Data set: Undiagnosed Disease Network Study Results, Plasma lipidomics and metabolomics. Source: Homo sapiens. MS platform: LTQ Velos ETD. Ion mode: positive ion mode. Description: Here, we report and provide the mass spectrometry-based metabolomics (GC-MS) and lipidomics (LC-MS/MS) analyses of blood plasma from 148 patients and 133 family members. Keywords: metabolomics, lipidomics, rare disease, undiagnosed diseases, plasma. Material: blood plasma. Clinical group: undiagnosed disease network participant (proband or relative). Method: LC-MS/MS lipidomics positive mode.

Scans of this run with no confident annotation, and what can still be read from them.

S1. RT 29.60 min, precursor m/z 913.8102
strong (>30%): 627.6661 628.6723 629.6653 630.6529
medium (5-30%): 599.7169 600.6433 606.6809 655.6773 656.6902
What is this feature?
Tentative composition C57H108NaO6+. The selected precursor is its M+2 isotope peak.

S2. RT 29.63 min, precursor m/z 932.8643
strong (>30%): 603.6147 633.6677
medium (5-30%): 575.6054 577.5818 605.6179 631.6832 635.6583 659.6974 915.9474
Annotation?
Ion formula C59H114NO6+; adduct and structure open. This scan alone may not settle the call.

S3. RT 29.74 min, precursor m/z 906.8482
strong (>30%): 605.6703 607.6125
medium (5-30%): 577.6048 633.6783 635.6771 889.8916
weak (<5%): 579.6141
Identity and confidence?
Tentative composition C57H112NO6+. This scan alone may not settle the call.

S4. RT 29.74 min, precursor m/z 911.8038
strong (>30%): 911.8037 [C57H108NaO6+ (precursor)]
medium (5-30%): 605.5508 607.5663 627.5324 [C39H72NaO4+] 629.5485
weak (<5%): 95.0854 [C7H11+] 97.1010 [C7H13+] 109.1013 [C8H13+] 123.1170 [C9H15+] 265.2529 [C18H33O+] 267.2684 [C18H35O+] 543.4379 [C33H60NaO4+] 577.5189 599.5013 [C37H68NaO4+] 633.5820 635.5917 655.5646 [C41H76NaO4+] 657.5814
Best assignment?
Likely formula C57H108O6 ([M+Na]+, ion C57H108NaO6+). Class: Glycerolipids.

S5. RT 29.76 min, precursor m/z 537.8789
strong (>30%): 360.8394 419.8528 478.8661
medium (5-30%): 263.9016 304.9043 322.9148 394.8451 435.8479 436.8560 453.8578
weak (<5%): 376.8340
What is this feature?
Likely inorganic or metal-containing ion.

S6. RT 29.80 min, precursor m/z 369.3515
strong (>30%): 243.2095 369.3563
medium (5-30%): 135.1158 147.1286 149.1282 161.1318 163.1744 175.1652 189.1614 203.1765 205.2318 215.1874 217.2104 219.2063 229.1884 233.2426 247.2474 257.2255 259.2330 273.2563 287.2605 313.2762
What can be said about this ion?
Low-mass fragments fit 161.1318 C12H17+, 149.1282 C6H17N2O2+.

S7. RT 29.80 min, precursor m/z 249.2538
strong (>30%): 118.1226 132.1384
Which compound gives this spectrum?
Low-mass fragments fit 132.1384 C7H18NO+, 118.1226 C6H16NO+.

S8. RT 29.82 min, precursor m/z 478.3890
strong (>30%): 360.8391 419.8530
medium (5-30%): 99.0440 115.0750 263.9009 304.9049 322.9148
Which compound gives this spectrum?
Tentative composition C29H52NO4+. This scan alone may not settle the call. Much of the strong signal is not assigned to this ion.
